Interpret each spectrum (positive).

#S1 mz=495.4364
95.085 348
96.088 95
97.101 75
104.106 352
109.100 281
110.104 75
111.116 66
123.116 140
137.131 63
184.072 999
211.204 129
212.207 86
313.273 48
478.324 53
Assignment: Low-mass fragments fit 137.131 C10H17+, 123.116 C9H15+, 111.116 C8H15+, 109.100 C8H13+, 104.106 C5H14NO+, 97.101 C7H13+, 95.085 C7H11+. Retention 33.2 min.

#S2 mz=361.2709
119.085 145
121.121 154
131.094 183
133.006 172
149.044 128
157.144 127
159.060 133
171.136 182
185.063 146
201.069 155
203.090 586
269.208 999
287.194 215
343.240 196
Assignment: Tentative composition C23H37O3+. Much of the strong signal is not assigned to this ion. Retention 33.3 min.

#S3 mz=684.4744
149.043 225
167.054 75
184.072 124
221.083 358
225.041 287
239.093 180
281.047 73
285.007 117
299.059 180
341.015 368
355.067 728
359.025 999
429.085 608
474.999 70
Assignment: Likely siloxane background ion. Retention 33.3 min.

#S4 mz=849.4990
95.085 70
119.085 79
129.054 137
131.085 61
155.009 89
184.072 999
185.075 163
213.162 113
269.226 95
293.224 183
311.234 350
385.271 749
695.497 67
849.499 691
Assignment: Low-mass fragments fit 131.085 C10H11+, 129.054 C6H9O3+, 119.085 C9H11+, 95.085 C7H11+. Retention 33.4 min.

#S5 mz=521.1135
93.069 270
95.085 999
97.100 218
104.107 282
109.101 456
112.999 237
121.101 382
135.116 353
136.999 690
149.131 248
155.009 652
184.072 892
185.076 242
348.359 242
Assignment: Low-mass fragments fit 149.131 C11H17+, 135.116 C10H15+, 121.101 C9H13+, 109.101 C8H13+, 104.107 C5H14NO+, 97.100 C7H13+, 95.085 C7H11+, 93.069 C7H9+. Retention 33.5 min.

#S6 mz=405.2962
96.928 31
109.100 60 C8H13+
138.965 34
149.022 999 C8H5O3+
205.786 38
355.361 36
378.859 34
383.334 31
Assignment: Tentative composition C25H41O4+. Retention 33.5 min.
Structure candidates for C25H40O4 [M+H]+, most likely first: 2-(5-ethyl-13-methyltetradecan-7-yl)oxycarbonylbenzoic acid, CCCCC(CC)CC(CCCCCC(C)C)OC(=O)c1ccccc1C(=O)O: 11%; 2-(3,14-dimethylpentadecan-4-yloxycarbonyl)benzoic acid, CCC(C)C(CCCCCCCCCC(C)C)OC(=O)c1ccccc1C(=O)O: 7%; 2-(3-methylhexadecan-4-yloxycarbonyl)benzoic acid, CCCCCCCCCCCCC(OC(=O)c1ccccc1C(=O)O)C(C)CC: 4%; 2-(2,14-dimethylpentadecan-8-yloxycarbonyl)benzoic acid, CC(C)CCCCCC(CCCCCC(C)C)OC(=O)c1ccccc1C(=O)O: 3%; other: 75%

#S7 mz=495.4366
95.085 624 C7H11+
97.101 142 C7H13+
109.101 469 C8H13+
111.116 64 C8H15+
123.116 185 C9H15+
137.132 70 C10H17+
151.147 26 C11H19+
165.162 50 C12H21+
183.173 178 C12H23O+
193.192 14
211.204 132 C14H27O+
239.235 70 C16H31O+
495.437 999 C31H59O4+ precursor
Assignment: Tentative composition C31H59O4+. Retention 33.6 min.

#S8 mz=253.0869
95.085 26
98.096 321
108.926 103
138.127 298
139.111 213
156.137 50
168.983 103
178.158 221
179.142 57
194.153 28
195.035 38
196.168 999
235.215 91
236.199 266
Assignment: Low-mass fragments fit 139.111 C9H15O+. Retention 33.6 min.

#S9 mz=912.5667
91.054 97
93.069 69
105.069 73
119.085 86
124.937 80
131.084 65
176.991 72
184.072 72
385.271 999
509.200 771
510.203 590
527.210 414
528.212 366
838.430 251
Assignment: Low-mass fragments fit 131.084 C10H11+, 119.085 C9H11+, 105.069 C8H9+, 93.069 C7H9+, 91.054 C7H7+. Retention 33.6 min.

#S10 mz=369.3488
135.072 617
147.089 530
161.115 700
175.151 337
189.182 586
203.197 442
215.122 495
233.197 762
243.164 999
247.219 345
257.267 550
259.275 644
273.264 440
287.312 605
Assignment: The ion is C27H45+. A better scan would help confirm this. Much of the strong signal is not assigned to this ion. Retention 33.7 min.

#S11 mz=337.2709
93.069 138 C7H9+
95.085 477 C7H11+
97.101 125 C7H13+
107.085 127 C8H11+
109.101 299 C8H13+
119.085 96 C9H11+
121.100 149 C9H13+
123.116 170 C9H15+
133.100 119 C10H13+
135.116 102 C10H15+
147.116 102 C11H15+
161.131 90 C12H17+
263.235 70 C18H31O+ (C3H6O2 lost)
337.271 999 C21H37O3+ precursor
Assignment: Likely the lipid MG 18:2 (C21H38O4, [M+H-H2O]+). Retention 33.9 min.

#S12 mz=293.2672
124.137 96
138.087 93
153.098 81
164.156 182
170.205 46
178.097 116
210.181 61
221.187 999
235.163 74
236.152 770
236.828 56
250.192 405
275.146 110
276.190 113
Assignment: The ion is C17H33N4+. A better scan would help confirm this. Much of the strong signal is not assigned to this ion. Retention 34.1 min.

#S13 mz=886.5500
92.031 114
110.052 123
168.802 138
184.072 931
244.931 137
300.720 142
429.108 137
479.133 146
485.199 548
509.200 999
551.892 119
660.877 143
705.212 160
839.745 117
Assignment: Tentative composition C50H81NO10P+. This ion alone may not settle the call. Retention 34.2 min.

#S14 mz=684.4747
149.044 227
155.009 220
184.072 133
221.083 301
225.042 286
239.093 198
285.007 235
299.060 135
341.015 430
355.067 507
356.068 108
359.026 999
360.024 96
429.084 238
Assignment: Likely siloxane background ion. Retention 34.2 min.

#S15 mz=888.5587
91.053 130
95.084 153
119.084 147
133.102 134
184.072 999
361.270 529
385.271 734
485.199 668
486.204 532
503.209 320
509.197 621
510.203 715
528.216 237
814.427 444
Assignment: Low-mass fragments fit 119.084 C9H11+, 95.084 C7H11+, 91.053 C7H7+. Retention 34.3 min.

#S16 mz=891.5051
119.085 55 C9H11+
120.965 657
176.991 53 C3H7NaO5P+
195.001 152 C3H9NaO6P+
351.214 67 C20H31O5+
385.271 813 C25H37O3+
387.287 868 C25H39O3+
407.253 999
409.268 560
487.207 179
489.225 138 C30H33O6+
505.228 931 C25H39NaO7P+
506.231 181
507.242 521 C25H41NaO7P+
Assignment: C50H77NaO10P+; most likely C50H77O10P as [M+Na]+. No structure assigned. Retention 34.3 min.

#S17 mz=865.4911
93.069 61 C7H9+
119.085 71 C9H11+
120.965 550
195.001 147 C3H9NaO6P+
203.178 66 C15H23+
361.271 469 C23H37O3+
383.253 596
385.271 766 C25H37O3+
407.253 999
463.209 156 C28H31O6+
481.229 749 C23H39NaO7P+
487.208 202
505.228 914 C25H39NaO7P+
865.485 89 C48H75NaO10P+ precursor
Assignment: Tentative composition C48H75NaO10P+. Retention 34.5 min.

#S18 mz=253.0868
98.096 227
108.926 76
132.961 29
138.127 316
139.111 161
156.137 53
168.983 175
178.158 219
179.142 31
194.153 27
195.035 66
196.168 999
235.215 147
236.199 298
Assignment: Low-mass fragments fit 139.111 C9H15O+. Retention 34.7 min.

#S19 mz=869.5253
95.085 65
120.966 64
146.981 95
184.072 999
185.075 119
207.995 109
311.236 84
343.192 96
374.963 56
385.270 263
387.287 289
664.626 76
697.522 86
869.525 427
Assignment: Low-mass fragments fit 95.085 C7H11+. Retention 34.7 min.

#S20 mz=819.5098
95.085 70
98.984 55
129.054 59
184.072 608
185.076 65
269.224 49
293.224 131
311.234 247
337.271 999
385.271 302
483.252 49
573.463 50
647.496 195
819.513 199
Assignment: Low-mass fragments fit 129.054 C6H9O3+, 95.085 C7H11+. Retention 34.9 min.

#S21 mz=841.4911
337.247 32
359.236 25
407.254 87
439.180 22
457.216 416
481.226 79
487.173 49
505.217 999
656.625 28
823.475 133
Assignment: Tentative composition C46H75NaO10P+. Retention 34.9 min.

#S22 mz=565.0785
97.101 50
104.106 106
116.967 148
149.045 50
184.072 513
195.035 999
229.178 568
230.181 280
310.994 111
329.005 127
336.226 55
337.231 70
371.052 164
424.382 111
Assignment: Low-mass fragments fit 104.106 C5H14NO+. Candidate ion formulas, none certain: C16H27N2O16P2+ (score 0.20, explains 61%). Retention 35.2 min.

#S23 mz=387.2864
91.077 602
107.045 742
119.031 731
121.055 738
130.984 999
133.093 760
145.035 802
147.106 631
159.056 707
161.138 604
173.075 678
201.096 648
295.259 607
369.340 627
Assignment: The ion is C25H39O3+. A better scan would help confirm this. Much of the strong signal is not assigned to this ion. Retention 35.2 min.

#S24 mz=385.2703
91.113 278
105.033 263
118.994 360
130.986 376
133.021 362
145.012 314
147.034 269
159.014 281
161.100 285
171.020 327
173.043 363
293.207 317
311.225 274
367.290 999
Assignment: The ion is C25H37O3+. A better scan would help confirm this. Much of the strong signal is not assigned to this ion. Retention 35.3 min.

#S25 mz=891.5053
91.054 73 C7H7+
93.069 79 C7H9+
95.085 73 C7H11+
119.085 73 C9H11+
120.965 634
195.001 151 C3H9NaO6P+
385.271 793 C25H37O3+
387.286 904 C25H39O3+
407.253 999
409.268 547
487.207 178
489.224 157 C30H33O6+
505.228 829 C25H39NaO7P+
507.243 530 C25H41NaO7P+
Assignment: C50H77NaO10P+; most likely C50H77O10P as [M+Na]+. No structure assigned. Retention 35.4 min.

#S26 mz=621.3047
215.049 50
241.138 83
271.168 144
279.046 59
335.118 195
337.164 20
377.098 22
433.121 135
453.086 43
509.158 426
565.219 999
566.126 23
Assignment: The ion is C33H51O7P2+. A better scan would help confirm this. Much of the strong signal is not assigned to this ion. Retention 35.5 min.

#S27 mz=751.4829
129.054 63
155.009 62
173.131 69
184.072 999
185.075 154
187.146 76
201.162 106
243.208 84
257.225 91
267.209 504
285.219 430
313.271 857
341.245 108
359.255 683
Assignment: Low-mass fragments fit 173.131 C13H17+, 129.054 C6H9O3+. Candidate ion formulas, none certain: C44H67N2O8+ (score 0.14, explains 94%). Retention 35.6 min.

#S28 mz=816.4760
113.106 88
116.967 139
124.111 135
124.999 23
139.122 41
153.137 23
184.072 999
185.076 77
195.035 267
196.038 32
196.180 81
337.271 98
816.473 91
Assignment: Low-mass fragments fit 124.111 C8H14N+, 113.106 C6H13N2+. Retention 35.7 min.

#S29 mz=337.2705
93.069 66 C7H9+
95.085 241 C7H11+
97.101 67 C7H13+
107.085 69 C8H11+
109.101 149 C8H13+
121.100 77 C9H13+
123.116 92 C9H15+
133.100 72 C10H13+
135.116 55 C10H15+
137.132 50 C10H17+
147.116 59 C11H15+
161.131 50 C12H17+
263.235 56 C18H31O+ (C3H6O2 lost)
337.272 999 C21H37O3+ precursor
Assignment: Likely the lipid MG 18:2 (C21H38O4, [M+H-H2O]+). Retention 35.9 min.

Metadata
Sample origin: Mus musculus
Run details: method: LC-MS/MS lipidomics, HSS T3 column, Velos Orbitrap, positive mode; material: lung; strain: C57BL/6J
Dataset: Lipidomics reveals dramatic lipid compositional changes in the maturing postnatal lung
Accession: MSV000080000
